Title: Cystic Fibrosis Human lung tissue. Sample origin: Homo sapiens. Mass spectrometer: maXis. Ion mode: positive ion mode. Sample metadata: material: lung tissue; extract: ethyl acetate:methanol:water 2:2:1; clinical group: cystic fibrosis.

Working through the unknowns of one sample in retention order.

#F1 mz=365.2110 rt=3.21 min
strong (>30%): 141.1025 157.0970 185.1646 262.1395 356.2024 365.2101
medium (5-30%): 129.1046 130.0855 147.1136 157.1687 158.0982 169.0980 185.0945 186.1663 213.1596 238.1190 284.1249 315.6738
By mass alone: 157.1687 C9H21N2+.

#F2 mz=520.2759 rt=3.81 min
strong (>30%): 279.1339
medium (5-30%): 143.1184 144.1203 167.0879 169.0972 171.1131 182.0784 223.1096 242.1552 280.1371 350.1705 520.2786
Ion formula probably C25H38N5O7+.
Annotated peaks: 143.1184: C7H15N2O+; 169.0972: C8H13N2O2+; 171.1131: C8H15N2O2+; 182.0784: C4H12N3O5+; 242.1552: C16H20NO+; 279.1339: C14H19N2O4+; 520.2786: precursor

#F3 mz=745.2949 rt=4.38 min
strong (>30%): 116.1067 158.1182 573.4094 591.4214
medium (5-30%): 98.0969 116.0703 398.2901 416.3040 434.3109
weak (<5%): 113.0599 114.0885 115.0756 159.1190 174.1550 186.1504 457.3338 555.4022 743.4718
By mass alone: 116.0703 C5H10NO2+, 98.0969 C6H12N+.

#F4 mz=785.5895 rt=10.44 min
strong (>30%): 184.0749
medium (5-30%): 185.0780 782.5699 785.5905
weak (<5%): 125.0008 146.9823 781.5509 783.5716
A weak lead: PC 36:3, C44H82NO8P, [M+H]+. The selected precursor is its M+1 isotope peak.

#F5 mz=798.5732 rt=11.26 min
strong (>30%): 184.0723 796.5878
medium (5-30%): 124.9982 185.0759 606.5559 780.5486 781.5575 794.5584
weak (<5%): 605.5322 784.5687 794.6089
Ion formula probably C44H81NO9P+. This scan alone may not settle the call.
Annotated peaks: 780.5486: C44H79NO8P+

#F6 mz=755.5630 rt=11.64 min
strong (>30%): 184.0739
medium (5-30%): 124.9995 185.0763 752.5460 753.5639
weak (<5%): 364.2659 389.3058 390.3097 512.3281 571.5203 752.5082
Likely formula C42H79N2O7P ([M+H]+, ion C42H80N2O7P+).

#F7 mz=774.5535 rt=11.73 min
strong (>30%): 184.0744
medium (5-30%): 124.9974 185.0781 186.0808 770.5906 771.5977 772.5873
Ion formula probably C45H77NO7P+.

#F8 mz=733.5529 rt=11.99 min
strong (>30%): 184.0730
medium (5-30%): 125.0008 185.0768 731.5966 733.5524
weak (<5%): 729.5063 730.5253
Ion formula probably C39H78N2O8P+. Another ion of the same compound would help confirm this.

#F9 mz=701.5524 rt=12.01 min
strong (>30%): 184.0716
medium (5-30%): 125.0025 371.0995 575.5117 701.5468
A weak lead: SM 34:2;O2, C39H77N2O6P, [M+H]+.

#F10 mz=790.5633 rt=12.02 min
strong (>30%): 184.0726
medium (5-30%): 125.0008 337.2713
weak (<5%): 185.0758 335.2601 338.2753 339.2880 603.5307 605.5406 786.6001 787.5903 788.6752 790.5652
Likely formula C42H80NO10P ([M+H]+, ion C42H81NO10P+).
Annotated peaks: 337.2713: C21H37O3+; 339.2880: C21H39O3+; 790.5652: precursor

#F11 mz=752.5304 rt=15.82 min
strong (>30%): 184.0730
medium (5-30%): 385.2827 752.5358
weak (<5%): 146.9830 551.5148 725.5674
Ion formula probably C42H75NO8P+. This scan alone may not settle the call.
Annotated peaks: 146.9830: C4H4O4P+; 551.5148: C39H67O+

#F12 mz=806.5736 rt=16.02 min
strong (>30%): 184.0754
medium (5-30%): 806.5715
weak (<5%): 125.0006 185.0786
Likely the lipid PC 38:6 (C46H80NO8P, [M+H]+). This scan alone may not settle the call.

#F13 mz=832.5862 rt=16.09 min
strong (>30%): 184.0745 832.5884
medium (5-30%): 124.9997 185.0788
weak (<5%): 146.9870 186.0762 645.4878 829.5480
Likely formula C48H82NO8P ([M+H]+, ion C48H83NO8P+). This scan alone may not settle the call.

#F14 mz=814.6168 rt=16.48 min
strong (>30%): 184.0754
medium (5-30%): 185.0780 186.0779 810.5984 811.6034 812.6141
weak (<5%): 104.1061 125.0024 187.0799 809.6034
Likely the lipid PC 38:3 (C46H86NO8P, [M+H]+). The selected precursor is its M+2 isotope peak.
